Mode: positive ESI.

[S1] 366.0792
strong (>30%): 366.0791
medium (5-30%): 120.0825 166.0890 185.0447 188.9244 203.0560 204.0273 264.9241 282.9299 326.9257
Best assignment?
Tentative composition C14H17NNaO9+. This scan alone may not settle the call. Retention 0.6 min.

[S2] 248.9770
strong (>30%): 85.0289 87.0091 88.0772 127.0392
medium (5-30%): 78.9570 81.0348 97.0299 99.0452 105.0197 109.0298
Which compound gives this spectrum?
Unassigned. Retention 0.7 min.

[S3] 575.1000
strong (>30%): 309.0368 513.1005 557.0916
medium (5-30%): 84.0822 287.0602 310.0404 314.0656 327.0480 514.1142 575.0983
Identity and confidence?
Formula candidates: C24H24N4O9PS+ (86% of fragment height). Losses from the precursor: H2O to 557.0916. Retention 2.3 min.

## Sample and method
Source: Zea mays
Instrument: Q-Exactive
Study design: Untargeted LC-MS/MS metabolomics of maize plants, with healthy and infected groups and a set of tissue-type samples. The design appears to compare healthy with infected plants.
Method: Q-Exactive LC-MS/MS
Health: healthy
Dataset: 3D-Maize I
Keywords: Maize, Metabolomics, LC-MS/MS
